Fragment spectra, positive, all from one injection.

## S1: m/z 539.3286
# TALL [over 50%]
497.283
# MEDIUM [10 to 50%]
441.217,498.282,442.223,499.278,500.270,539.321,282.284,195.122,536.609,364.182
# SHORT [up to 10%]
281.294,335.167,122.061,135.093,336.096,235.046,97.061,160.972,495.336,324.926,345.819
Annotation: Ion formula probably C31H49NaO4P+. Another ion of the same compound would help confirm this. Observed at 10.4 min.

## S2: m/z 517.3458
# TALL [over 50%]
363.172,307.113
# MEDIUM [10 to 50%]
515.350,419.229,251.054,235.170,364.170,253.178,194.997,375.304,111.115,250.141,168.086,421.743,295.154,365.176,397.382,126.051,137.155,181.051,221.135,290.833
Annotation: The ion is C31H50O4P+. This scan alone may not settle the call. Much of the strong signal is not assigned to this ion. Observed at 10.4 min.

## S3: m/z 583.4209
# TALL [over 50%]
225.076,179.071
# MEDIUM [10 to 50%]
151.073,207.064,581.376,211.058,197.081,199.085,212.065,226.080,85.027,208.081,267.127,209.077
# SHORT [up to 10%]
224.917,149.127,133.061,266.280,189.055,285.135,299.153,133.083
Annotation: Ion formula probably C33H59O8+. Another ion of the same compound would help confirm this. (p = 0.69). Observed at 10.3 min.
Assigned peaks: m/z 179.071 C10H11O3+; m/z 189.055 C11H9O3+; m/z 197.081 C10H13O4+; m/z 207.064 C11H11O4+; m/z 211.058 C10H11O5+; m/z 225.076 C11H13O5+; m/z 285.135 C14H21O6+

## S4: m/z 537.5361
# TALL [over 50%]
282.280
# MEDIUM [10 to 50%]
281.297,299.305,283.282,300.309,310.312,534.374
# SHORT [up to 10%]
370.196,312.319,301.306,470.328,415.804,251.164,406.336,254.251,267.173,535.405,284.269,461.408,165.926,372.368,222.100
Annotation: Ion formula probably C34H69N2O2+. This scan alone may not settle the call. (p = 0.73). Observed at 10.6 min.
Assigned peaks: m/z 282.280 C18H36NO+; m/z 299.305 C18H39N2O+
Possible structures for C34H68N2O2 [M+H]+ (probability): N-[2-(hexadecanoylamino)ethyl]hexadecanamide, CCCCCCCCCCCCCCCC(=O)NCCNC(=O)CCCCCCCCCCCCCCC 24%; 2-hexyl-N-[2-(2-hexyldecanoylamino)ethyl]decanamide, CCCCCCCCC(CCCCCC)C(=O)NCCNC(=O)C(CCCCCC)CCCCCCCC 3%; something else 73%

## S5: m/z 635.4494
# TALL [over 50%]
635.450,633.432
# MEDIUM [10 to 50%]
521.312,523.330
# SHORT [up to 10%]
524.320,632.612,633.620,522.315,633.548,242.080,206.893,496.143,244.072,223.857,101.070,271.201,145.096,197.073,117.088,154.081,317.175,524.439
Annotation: Ion formula probably C35H64NaO8+. Another ion of the same compound would help confirm this. Observed at 10.9 min.

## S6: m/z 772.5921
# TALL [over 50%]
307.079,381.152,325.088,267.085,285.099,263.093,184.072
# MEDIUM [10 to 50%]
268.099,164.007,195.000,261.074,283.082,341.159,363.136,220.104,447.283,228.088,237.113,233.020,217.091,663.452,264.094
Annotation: Ion formula probably C43H83NO8P+. This scan alone may not settle the call. Observed at 12.0 min.

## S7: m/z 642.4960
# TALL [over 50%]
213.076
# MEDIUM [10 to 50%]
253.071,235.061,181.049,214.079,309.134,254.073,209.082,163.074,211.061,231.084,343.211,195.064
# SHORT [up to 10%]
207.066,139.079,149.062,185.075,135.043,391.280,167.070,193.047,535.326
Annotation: Ion C36H68NO8+, likely [M+NH4]+ of C36H64O8; structure open. This scan alone may not settle the call. (p = 0.71). Observed at 11.2 min.
Assigned peaks: m/z 135.043 C8H7O2+; m/z 163.074 C10H11O2+; m/z 167.070 C9H11O3+; m/z 181.049 C9H9O4+; m/z 193.047 C10H9O4+; m/z 195.064 C10H11O4+; m/z 207.066 C11H11O4+; m/z 209.082 C11H13O4+; m/z 213.076 C10H13O5+; m/z 231.084 C10H15O6+; m/z 235.061 C12H11O5+; m/z 253.071 C12H13O6+; m/z 309.134 C16H21O6+; m/z 343.211 C18H31O6+

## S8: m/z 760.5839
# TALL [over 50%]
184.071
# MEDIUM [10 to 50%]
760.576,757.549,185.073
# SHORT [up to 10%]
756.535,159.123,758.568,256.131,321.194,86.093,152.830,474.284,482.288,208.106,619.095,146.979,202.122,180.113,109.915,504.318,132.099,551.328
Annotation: Likely the lipid PC 34:1 (C42H82NO8P, [M+H]+). (p = 0.75). Observed at 11.7 min.
Assigned peaks: m/z 202.122 C13H16NO+; m/z 482.288 C22H45NO8P+; m/z 760.576 C42H83NO8P+ precursor

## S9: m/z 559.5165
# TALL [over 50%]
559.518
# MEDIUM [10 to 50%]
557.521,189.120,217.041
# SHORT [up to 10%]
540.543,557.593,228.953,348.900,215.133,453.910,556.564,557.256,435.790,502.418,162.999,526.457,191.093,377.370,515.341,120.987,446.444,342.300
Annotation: Ion formula probably C34H68N2NaO2+. Another ion of the same compound would help confirm this. Observed at 10.6 min.

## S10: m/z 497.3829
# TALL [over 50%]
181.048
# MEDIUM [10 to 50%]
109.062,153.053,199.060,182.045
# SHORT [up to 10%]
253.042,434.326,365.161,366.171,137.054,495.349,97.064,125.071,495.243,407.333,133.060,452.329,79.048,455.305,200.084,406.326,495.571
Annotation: Ion formula probably C29H53O6+. (p = 0.72). Observed at 10.4 min.
Assigned peaks: m/z 97.064 C6H9O+; m/z 153.053 C8H9O3+; m/z 181.048 C9H9O4+; m/z 199.060 C9H11O5+; m/z 407.333 C22H47O6+
Possible structures for C29H52O6 [M+H]+ (probability): CC(C)CCCCCCCOC(=O)C1CCCC(C(=O)O)C1C(=O)OCCCCCCCC(C)C 14%; 2,3-bis(decoxycarbonyl)cyclohexane-1-carboxylic acid, CCCCCCCCCCOC(=O)C1CCCC(C(=O)O)C1C(=O)OCCCCCCCCCC 11%; CC(C)CCCCCCCOC(=O)C1CCC(C(=O)O)CC1C(=O)OCCCCCCCC(C)C 10%; 3,4-bis(decoxycarbonyl)cyclohexane-1-carboxylic acid, CCCCCCCCCCOC(=O)C1CCC(C(=O)O)CC1C(=O)OCCCCCCCCCC 8%; 2,5-bis(decoxycarbonyl)cyclohexane-1-carboxylic acid, CCCCCCCCCCOC(=O)C1CCC(C(=O)OCCCCCCCCCC)C(C(=O)O)C1 8%; something else 49%

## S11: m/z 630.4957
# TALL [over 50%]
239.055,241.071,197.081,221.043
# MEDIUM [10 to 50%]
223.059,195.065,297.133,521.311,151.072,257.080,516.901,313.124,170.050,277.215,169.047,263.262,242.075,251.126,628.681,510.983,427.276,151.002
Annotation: Ion formula probably C35H68NO8+. This scan alone may not settle the call. (p = 0.74). Observed at 10.9 min.
Assigned peaks: m/z 195.065 C10H11O4+; m/z 197.081 C10H13O4+; m/z 221.043 C11H9O5+; m/z 223.059 C11H11O5+; m/z 239.055 C11H11O6+; m/z 241.071 C11H13O6+; m/z 251.126 C14H19O4+; m/z 277.215 C18H29O2+; m/z 297.133 C15H21O6+

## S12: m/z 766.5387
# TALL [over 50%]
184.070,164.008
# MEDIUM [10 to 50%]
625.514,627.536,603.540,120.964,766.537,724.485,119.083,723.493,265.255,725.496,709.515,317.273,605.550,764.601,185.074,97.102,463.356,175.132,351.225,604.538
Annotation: Ion formula probably C43H77NO8P+. (p = 0.58). Observed at 10.6 min.
Assigned peaks: m/z 97.102 C7H13+; m/z 175.132 C9H19O3+; m/z 605.550 C39H73O4+; m/z 627.536 C41H71O4+; m/z 709.515 C41H74O7P+; m/z 723.493 C41H72O8P+; m/z 724.485 C40H71NO8P+; m/z 766.537 C43H77NO8P+ precursor

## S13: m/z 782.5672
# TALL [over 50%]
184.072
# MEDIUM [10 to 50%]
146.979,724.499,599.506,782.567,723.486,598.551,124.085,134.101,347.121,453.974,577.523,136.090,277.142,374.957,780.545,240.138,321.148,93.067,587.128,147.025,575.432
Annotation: Likely the lipid PC 36:4 (C44H80NO8P, [M+H]+). (p = 0.75). Observed at 11.6 min.
Assigned peaks: m/z 240.138 C16H18NO+; m/z 277.142 C16H21O4+; m/z 598.551 C40H72NO2+; m/z 782.567 C44H81NO8P+ precursor

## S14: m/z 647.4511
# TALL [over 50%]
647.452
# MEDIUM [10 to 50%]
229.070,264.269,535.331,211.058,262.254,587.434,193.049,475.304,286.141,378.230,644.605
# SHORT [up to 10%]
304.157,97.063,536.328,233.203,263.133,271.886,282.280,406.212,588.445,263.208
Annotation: Ion formula probably C36H64NaO8+. Another ion of the same compound would help confirm this. Observed at 11.0 min.

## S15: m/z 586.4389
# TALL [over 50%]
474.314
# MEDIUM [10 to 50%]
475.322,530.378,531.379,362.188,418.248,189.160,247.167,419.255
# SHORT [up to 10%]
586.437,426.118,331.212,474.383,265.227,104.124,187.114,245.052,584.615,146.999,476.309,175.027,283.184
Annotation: Ion formula probably C43H56N+. (p = 0.58). Observed at 11.7 min.
Assigned peaks: m/z 362.188 C27H24N+; m/z 418.248 C31H32N+; m/z 474.314 C35H40N+; m/z 530.378 C39H48N+; m/z 586.437 C43H56N+ precursor
Possible structures for C43H55N [M+H]+ (probability): CCCC(C)(CCC)N(c1ccc(-c2ccccc2)cc1C(C)(C)C)c1c(C(C)(C)C)ccc2c1C(C)(C)c1ccccc1-2 13%; something else 87%

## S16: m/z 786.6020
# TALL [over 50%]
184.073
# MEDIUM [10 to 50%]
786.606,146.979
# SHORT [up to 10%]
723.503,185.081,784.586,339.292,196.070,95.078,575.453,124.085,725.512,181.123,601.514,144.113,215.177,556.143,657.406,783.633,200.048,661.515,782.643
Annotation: Ion formula probably C44H85NO8P+. (p = 0.82). Observed at 11.8 min.
Assigned peaks: m/z 181.123 C11H17O2+; m/z 185.081 C9H13O4+; m/z 215.177 C16H23+; m/z 601.514 C39H69O4+; m/z 661.515 C37H74O7P+; m/z 786.606 C44H85NO8P+ precursor

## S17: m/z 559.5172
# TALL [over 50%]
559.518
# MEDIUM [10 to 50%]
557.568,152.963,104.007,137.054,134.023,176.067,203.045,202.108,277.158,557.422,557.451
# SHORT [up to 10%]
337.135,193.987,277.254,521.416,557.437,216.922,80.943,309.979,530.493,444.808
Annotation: Ion formula probably C34H68N2NaO2+. Another ion of the same compound would help confirm this. Observed at 11.2 min.

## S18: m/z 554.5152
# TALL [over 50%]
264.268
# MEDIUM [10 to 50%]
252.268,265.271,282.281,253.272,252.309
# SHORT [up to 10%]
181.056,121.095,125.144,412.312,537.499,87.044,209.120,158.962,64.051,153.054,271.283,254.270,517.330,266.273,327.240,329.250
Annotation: Likely the lipid Cer 34:1;O3 (C34H67NO4, [M+H]+). (p = 0.75). Observed at 11.9 min.
Assigned peaks: m/z 87.044 C4H7O2+; m/z 153.054 C8H9O3+; m/z 252.268 C17H34N+; m/z 264.268 C18H34N+

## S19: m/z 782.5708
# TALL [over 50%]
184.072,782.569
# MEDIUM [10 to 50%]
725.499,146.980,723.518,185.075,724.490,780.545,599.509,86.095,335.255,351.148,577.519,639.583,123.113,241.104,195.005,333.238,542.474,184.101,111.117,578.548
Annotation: Likely the lipid PC 36:4 (C44H80NO8P, [M+H]+). (p = 0.75). Observed at 11.0 min.
Assigned peaks: m/z 86.095 C5H12N+; m/z 111.117 C8H15+; m/z 335.255 C21H35O3+; m/z 542.474 C32H64NO5+; m/z 577.519 C37H69O4+; m/z 578.548 C37H72NO3+; m/z 724.490 C40H71NO8P+; m/z 782.569 C44H81NO8P+ precursor

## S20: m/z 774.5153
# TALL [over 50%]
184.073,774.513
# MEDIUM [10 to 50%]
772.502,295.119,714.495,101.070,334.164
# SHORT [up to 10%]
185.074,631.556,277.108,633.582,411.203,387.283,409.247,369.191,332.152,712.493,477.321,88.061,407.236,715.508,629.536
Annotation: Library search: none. No formula scored well. Mass differences fit C2H4O2 to 714.495. Low-mass fragments fit 101.070 C4H9N2O+. Observed at 10.2 min.

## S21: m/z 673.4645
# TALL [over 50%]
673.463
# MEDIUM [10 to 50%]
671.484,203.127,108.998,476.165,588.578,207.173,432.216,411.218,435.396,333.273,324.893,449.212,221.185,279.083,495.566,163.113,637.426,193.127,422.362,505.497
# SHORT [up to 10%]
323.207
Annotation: Ion formula probably C40H65O8+. This scan alone may not settle the call. Observed at 10.8 min.

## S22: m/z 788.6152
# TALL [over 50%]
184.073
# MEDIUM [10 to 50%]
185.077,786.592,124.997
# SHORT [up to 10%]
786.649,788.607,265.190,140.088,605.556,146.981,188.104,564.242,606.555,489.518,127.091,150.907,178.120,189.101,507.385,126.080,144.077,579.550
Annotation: Ion C44H87NO8P+, likely [M+H]+ of C44H86NO8P; structure open. (p = 0.83). Observed at 11.7 min.
Assigned peaks: m/z 265.190 C13H30O3P+; m/z 579.550 C41H71O+; m/z 605.556 C36H78O4P+; m/z 788.607 C44H87NO8P+ precursor

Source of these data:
Species named by the depositors: Homo sapiens
MS platform: maXis
Preparation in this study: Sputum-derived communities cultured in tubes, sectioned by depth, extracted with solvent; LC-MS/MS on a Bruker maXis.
This injection: material: sputum culture section; treatment: tobramycin
Title: 3D WinCF Tubes
